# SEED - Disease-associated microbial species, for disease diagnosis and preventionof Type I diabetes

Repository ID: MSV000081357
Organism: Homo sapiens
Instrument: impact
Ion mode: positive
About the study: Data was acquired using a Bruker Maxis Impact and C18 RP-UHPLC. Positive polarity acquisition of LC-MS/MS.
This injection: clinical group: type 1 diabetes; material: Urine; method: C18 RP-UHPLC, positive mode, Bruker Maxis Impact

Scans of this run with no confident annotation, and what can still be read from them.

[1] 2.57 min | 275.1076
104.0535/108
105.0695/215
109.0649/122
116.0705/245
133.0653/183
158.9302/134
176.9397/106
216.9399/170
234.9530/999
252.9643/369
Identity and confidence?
Ion C11H19N2O4S+, likely [M+H]+ of C11H18N2O4S; structure open. Some main peaks are unassigned, so the spectrum may be mixed.

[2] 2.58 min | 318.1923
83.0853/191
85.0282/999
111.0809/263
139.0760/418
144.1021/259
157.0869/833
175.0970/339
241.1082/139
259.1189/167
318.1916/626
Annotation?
A weak lead: CAR 8:1;O2, C15H27NO6, [M+H]+.
Peak formulas, by exact mass: 318.1916: C15H28NO6+ (precursor); 259.1189: C12H19O6+ loss of C3H9N; 241.1082: C12H17O5+ loss of C3H11NO; 175.0970: C8H15O4+ loss of C7H13NO2; 157.0869: C8H13O3+ loss of C7H15NO3; 144.1021: C7H14NO2+ loss of C8H14O4; 139.0760: C8H11O2+ loss of C7H17NO4; 111.0809: C7H11O+; 85.0282: C4H5O2+; 83.0853: C6H11+

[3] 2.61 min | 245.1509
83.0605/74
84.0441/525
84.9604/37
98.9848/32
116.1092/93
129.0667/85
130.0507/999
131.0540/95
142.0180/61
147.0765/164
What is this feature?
[M+H]+ of C11H20N2O4, probably hexanoylglutamine, CCCCCC(=O)NC(CCC(N)=O)C(=O)O.
Peak formulas, by exact mass: 147.0765: C5H11N2O3+ loss of C6H10O; 130.0507: C5H8NO3+ loss of C6H13NO; 129.0667: C5H9N2O2+ loss of C6H12O2; 84.0441: C4H6NO+ loss of C7H15NO3; 83.0605: C4H7N2+ loss of C7H14O4
Ranked candidates for C11H20N2O4 [M+H]+: 77% hexanoylglutamine, CCCCCC(=O)NC(CCC(N)=O)C(=O)O; 23% something else

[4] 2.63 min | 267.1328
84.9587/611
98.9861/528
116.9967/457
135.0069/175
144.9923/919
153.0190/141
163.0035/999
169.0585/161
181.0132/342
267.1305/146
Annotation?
Best ion formula, uncertain: C11H20N2NaO4+. A better scan would help confirm this. Some main peaks are unassigned, so the spectrum may be mixed.

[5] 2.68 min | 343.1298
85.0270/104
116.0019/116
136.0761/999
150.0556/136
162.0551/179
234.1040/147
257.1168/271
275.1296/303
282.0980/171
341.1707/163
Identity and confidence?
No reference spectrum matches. No confident formula. Low-mass fragments fit 136.0761 C8H10NO+.

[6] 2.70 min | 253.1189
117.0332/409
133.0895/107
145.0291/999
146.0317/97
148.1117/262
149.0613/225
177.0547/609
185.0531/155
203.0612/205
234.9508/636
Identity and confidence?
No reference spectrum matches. No confident formula. Low-mass fragments fit 148.1117 C10H14N+.

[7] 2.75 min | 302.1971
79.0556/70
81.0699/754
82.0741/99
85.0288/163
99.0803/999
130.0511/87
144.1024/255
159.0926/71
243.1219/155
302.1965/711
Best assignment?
Best ion formula, uncertain: C15H28NO5+.
Peak formulas, by exact mass: 302.1965: C15H28NO5+ (precursor); 243.1219: C12H19O5+ loss of C3H9N; 144.1024: C7H14NO2+ loss of C8H14O3; 99.0803: C6H11O+; 85.0288: C4H5O2+; 81.0699: C6H9+

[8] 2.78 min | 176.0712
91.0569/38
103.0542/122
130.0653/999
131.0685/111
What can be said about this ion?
[M+H]+ of C10H9NO2; best candidate, uncertain: Indole-3-acetic acid, O=C(O)Cc1c[nH]c2ccccc12. Class: Indoles and derivatives.
Peak formulas, by exact mass: 130.0653: C9H8N+ loss of CH2O2; 103.0542: C8H7+ loss of C2H3NO2
Ranked candidates for C10H9NO2 [M+H]+: 54% Indole-3-acetic acid, O=C(O)Cc1c[nH]c2ccccc12; 46% something else

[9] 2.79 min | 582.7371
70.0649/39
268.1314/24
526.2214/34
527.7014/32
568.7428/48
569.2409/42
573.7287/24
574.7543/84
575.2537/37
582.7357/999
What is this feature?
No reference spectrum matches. No confident formula. Low-mass fragments fit 70.0649 C4H8N+.

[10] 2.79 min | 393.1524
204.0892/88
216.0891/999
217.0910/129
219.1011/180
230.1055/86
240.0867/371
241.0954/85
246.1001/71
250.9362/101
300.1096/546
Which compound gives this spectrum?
[M+H]+ of C16H20N6O6; best candidate, uncertain: COC(=O)NC(C(=O)OC)C(O)Cc1c(C)nc2n(C)c3nc[nH]c3c(=O)n12.
Peak formulas, by exact mass: 300.1096: C14H14N5O3+ loss of C2H7NO3; 240.0867: C11H14NO5+ loss of C5H7N5O; 216.0891: C10H10N5O+ loss of C6H11NO5; 204.0892: C9H10N5O+ loss of C7H11NO5
Ranked candidates for C16H20N6O6 [M+H]+: 63% COC(=O)NC(C(=O)OC)C(O)Cc1c(C)nc2n(C)c3nc[nH]c3c(=O)n12; 3% COC(=O)NC(CC(O)c1c(C)nc2n(C)c3nc[nH]c3c(=O)n12)C(=O)OC (in silico); 34% something else

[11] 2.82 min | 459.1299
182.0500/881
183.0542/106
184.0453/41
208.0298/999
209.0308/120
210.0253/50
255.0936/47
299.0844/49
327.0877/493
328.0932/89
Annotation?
[M+H]+ of C16H22N6O8S, probably CSc1nc(NC(=O)NC(C(=O)O)C(C)O)c2ncn(C3OC(CO)C(O)C3O)c2n1. Class: Purine nucleosides.
Peak formulas, by exact mass: 327.0877: C11H15N6O4S+ loss of C5H8O4; 255.0936: C6H15N4O7+; 208.0298: C7H6N5OS+; 184.0453: C4H10NO7+; 182.0500: C6H8N5S+
Ranked candidates for C16H22N6O8S [M+H]+: 73% CSc1nc(NC(=O)NC(C(=O)O)C(C)O)c2ncn(C3OC(CO)C(O)C3O)c2n1; 27% something else

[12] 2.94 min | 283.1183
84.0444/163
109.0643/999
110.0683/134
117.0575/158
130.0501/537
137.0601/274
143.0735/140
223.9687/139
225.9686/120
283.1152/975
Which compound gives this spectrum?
Best ion formula, uncertain: C12H20NaO6+. Another ion of the same compound would help confirm this.

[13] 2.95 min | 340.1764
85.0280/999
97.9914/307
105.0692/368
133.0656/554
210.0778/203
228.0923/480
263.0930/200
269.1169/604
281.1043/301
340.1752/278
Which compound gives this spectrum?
Ion C17H26NO6+, likely [M+H]+ of C17H25NO6; structure open.
Peak formulas, by exact mass: 340.1752: C17H26NO6+ (precursor); 269.1169: C17H17O3+ loss of H9NO3; 263.0930: C14H15O5+ loss of C3H11NO; 133.0656: C9H9O+; 105.0692: C8H9+; 85.0280: C4H5O2+

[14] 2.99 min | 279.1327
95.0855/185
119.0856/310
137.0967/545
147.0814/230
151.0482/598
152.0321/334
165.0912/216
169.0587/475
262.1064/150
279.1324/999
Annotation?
Ion C12H20N2NaO4+, likely [M+Na]+ of C12H20N2O4; structure open. Class: Carboxylic acids and derivatives. A better scan would help confirm this.
Peak formulas, by exact mass: 279.1324: C12H20N2NaO4+ (precursor); 262.1064: C12H17NNaO4+ loss of NH3; 169.0587: C5H10N2NaO3+ loss of C7H10O; 165.0912: C10H13O2+ loss of C2H7N2NaO2; 152.0321: C5H7NNaO3+ loss of C7H13NO; 151.0482: C5H8N2NaO2+ loss of C7H12O2; 147.0814: C10H11O+ loss of C2H9N2NaO3; 137.0967: C9H13O+ loss of C3H7N2NaO3; 119.0856: C9H11+ loss of C3H9N2NaO4; 95.0855: C7H11+ loss of C5H9N2NaO4
Ranked candidates for C12H20N2O4 [M+Na]+: 10% C=CCCCCC(=O)NC(CCC(N)=O)C(=O)O (in silico); 9% N(2)-[(2E)-3-methylhex-2-enoyl]-glutamine, CCCC(C)=CC(=O)NC(CCC(N)=O)C(=O)O; 81% something else

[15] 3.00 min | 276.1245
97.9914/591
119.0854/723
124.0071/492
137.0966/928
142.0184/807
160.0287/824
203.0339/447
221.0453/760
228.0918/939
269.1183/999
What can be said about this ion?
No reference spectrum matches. No confident formula. Low-mass fragments fit 137.0966 C9H13O+, 119.0854 C9H11+.

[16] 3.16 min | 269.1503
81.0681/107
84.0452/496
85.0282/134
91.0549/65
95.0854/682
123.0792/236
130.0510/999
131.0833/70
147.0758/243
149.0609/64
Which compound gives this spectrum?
Ion C13H21N2O4+, likely [M+H]+ of C13H20N2O4; structure open. A better scan would help confirm this.
Peak formulas, by exact mass: 149.0609: C9H9O2+ loss of C4H12N2O2; 147.0758: C5H11N2O3+ loss of C8H10O; 130.0510: C5H8NO3+ loss of C8H13NO; 95.0854: C7H11+ loss of C6H10N2O4; 91.0549: C7H7+ loss of C6H14N2O4; 85.0282: C4H5O2+ loss of C9H16N2O2; 84.0452: C4H6NO+ loss of C9H15NO3

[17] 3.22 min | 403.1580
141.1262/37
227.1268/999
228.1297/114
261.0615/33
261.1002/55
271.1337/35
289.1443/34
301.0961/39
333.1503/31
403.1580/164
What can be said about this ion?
Best ion formula, uncertain: C16H28NaO10+. A better scan would help confirm this.
Peak formulas, by exact mass: 403.1580: C16H28NaO10+ (precursor); 227.1268: C10H20NaO4+ loss of C6H8O6

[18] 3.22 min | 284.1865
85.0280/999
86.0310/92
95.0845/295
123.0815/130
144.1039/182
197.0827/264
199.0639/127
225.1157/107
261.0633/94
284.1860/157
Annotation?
The ion is C15H26NO4+. A better scan would help confirm this.
Peak formulas, by exact mass: 284.1860: C15H26NO4+ (precursor); 123.0815: C8H11O+ loss of C7H15NO3; 85.0280: C4H5O2+ loss of C11H21NO2

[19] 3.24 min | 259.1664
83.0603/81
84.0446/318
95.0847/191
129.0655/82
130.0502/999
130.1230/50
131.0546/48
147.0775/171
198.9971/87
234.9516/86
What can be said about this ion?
Tentatively 4-methylhexanoylglutamine, CCC(C)CCC(=O)NC(CCC(N)=O)C(=O)O or a related isomer (C12H22N2O4, [M+H]+). Class: Carboxylic acids and derivatives.
Peak formulas, by exact mass: 147.0775: C5H11N2O3+ loss of C7H12O; 130.1230: C7H16NO+ loss of C5H7NO3; 130.0502: C5H8NO3+ loss of C7H15NO; 129.0655: C5H9N2O2+ loss of C7H14O2; 95.0847: C7H11+ loss of C5H12N2O4; 84.0446: C4H6NO+ loss of C8H17NO3; 83.0603: C4H7N2+ loss of C8H16O4
Ranked candidates for C12H22N2O4 [M+H]+: 30% Gln-C7:0, CCCCCCC(=O)NC(CCC(N)=O)C(=O)O; 14% 4-methylhexanoylglutamine, CCC(C)CCC(=O)NC(CCC(N)=O)C(=O)O; 4% CC(C)CCCC(=O)NC(CCC(N)=O)C(=O)O (in silico); 52% something else

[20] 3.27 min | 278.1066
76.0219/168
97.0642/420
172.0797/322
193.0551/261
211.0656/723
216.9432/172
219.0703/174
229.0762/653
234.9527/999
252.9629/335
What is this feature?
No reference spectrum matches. No confident formula.

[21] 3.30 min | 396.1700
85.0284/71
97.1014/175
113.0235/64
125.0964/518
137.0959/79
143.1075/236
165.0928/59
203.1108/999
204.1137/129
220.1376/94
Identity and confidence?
Best ion formula, uncertain: C16H30NO8S+.
Peak formulas, by exact mass: 220.1376: C10H22NO2S+ loss of C6H8O6; 203.1108: C10H19O2S+ loss of C6H11NO6; 143.1075: C8H15O2+; 137.0959: C9H13O+; 125.0964: C8H13O+; 113.0235: C5H5O3+; 97.1014: C7H13+; 85.0284: C4H5O2+

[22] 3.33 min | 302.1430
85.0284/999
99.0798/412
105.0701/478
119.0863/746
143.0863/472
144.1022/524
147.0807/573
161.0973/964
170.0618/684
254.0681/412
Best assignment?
Best ion formula, uncertain: C14H24NO4S+.
Peak formulas, by exact mass: 161.0973: C11H13O+ loss of C3H11NO3S; 147.0807: C10H11O+ loss of C4H13NO3S; 143.0863: C11H11+ loss of C3H13NO4S; 119.0863: C9H11+ loss of C5H13NO4S; 105.0701: C8H9+ loss of C6H15NO4S; 99.0798: C6H11O+; 85.0284: C4H5O2+

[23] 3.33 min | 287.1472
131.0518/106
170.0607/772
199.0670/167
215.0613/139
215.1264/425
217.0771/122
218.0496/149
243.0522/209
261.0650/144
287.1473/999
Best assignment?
Best ion formula, uncertain: C12H24NaO6+. A better scan would help confirm this. Some main peaks are unassigned, so the spectrum may be mixed.

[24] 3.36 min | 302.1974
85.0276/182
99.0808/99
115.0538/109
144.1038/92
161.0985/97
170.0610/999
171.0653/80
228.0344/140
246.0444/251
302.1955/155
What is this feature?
Best ion formula, uncertain: C15H28NO5+. A better scan would help confirm this. Some main peaks are unassigned, so the spectrum may be mixed.

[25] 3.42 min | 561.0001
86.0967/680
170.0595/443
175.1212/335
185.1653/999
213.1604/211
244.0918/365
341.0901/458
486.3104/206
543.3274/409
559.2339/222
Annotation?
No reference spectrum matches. No confident formula. Low-mass fragments fit 86.0967 C5H12N+.

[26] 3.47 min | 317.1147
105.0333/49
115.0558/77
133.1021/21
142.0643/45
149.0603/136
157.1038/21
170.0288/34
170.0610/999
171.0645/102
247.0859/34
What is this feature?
Best ion formula, uncertain: C16H17N2O5+.
Peak formulas, by exact mass: 170.0610: C11H8NO+ loss of C5H9NO4; 149.0603: C9H9O2+ loss of C7H8N2O3; 105.0333: C7H5O+

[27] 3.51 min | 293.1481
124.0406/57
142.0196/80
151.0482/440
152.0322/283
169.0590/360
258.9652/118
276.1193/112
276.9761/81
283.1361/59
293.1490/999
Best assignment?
Ion C13H22N2NaO4+, likely [M+Na]+ of C13H22N2O4; structure open. A better scan would help confirm this.
Peak formulas, by exact mass: 293.1490: C13H22N2NaO4+ (precursor); 169.0590: C5H10N2NaO3+ loss of C8H12O; 152.0322: C5H7NNaO3+ loss of C8H15NO; 151.0482: C5H8N2NaO2+ loss of C8H14O2

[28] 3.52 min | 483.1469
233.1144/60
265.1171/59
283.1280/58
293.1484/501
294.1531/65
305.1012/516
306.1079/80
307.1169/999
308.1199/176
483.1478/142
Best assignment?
Best ion formula, uncertain: C20H28NaO12+.
Peak formulas, by exact mass: 483.1478: C20H28NaO12+ (precursor); 307.1169: C14H20NaO6+ loss of C6H8O6; 233.1144: C12H18NaO3+

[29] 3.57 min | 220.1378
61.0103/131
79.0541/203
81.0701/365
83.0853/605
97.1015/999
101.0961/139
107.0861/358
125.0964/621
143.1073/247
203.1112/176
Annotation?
Best ion formula, uncertain: C10H22NO2S+. This spectrum alone may not be enough to confirm it.
Peak formulas, by exact mass: 203.1112: C10H19O2S+ loss of NH3; 143.1073: C8H15O2+ loss of C2H7NS; 125.0964: C8H13O+ loss of C2H9NOS; 107.0861: C8H11+ loss of C2H11NO2S; 101.0961: C6H13O+ loss of C4H9NOS; 97.1015: C7H13+ loss of C3H9NO2S; 83.0853: C6H11+ loss of C4H11NO2S; 81.0701: C6H9+ loss of C4H13NO2S; 79.0541: C6H7+ loss of C4H15NO2S; 61.0103: C2H5S+ loss of C8H17NO2

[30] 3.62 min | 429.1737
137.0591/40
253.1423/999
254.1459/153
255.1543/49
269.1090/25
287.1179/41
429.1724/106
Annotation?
Ion C18H30NaO10+, likely [M+Na]+ of C18H30O10; structure open. A better scan would help confirm this.
Peak formulas, by exact mass: 429.1724: C18H30NaO10+ (precursor); 253.1423: C12H22NaO4+ loss of C6H8O6; 137.0591: C8H9O2+

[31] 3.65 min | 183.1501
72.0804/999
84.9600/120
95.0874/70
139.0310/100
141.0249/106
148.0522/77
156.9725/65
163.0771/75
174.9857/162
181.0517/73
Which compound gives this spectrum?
Best ion formula, uncertain: C10H19N2O+. A better scan would help confirm this.
Peak formulas, by exact mass: 72.0804: C4H10N+ loss of C6H9NO

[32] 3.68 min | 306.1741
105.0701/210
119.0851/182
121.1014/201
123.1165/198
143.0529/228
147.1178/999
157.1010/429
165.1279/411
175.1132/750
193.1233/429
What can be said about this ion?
Ion C14H28NO4S+, likely [M+NH4]+ of C14H24O4S; structure open.
Peak formulas, by exact mass: 193.1233: C12H17O2+ loss of C2H11NO2S; 165.1279: C11H17O+ loss of C3H11NO3S; 157.1010: C12H13+ loss of C2H15NO4S; 147.1178: C11H15+ loss of C3H13NO4S; 143.0529: C7H11OS+ loss of C7H17NO3; 123.1165: C9H15+ loss of C5H13NO4S; 121.1014: C9H13+ loss of C5H15NO4S; 119.0851: C9H11+ loss of C5H17NO4S; 105.0701: C8H9+

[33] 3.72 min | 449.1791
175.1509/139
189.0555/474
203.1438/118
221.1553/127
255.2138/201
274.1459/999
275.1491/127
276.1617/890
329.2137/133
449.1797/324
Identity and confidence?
Best ion formula, uncertain: C21H30NaO9+. Another ion of the same compound would help confirm this. Some main peaks are unassigned, so the spectrum may be mixed.

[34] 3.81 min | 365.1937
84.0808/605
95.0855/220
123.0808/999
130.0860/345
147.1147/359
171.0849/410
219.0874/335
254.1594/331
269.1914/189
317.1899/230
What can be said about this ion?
Ion C16H33N2O3S2+, likely [M+H]+ of C16H32N2O3S2; structure open.
Peak formulas, by exact mass: 317.1899: C15H29N2O3S+ loss of CH4S; 219.0874: C10H19OS2+ loss of C6H14N2O2; 171.0849: C9H15OS+ loss of C7H18N2O2S; 130.0860: C6H12NO2+; 123.0808: C8H11O+; 95.0855: C7H11+; 84.0808: C5H10N+
Ranked candidates for C16H32N2O3S2 [M+H]+: 18% CSCCC(CCCCC(=O)NCCCCC(N)C(=O)O)SC (in silico); 82% something else
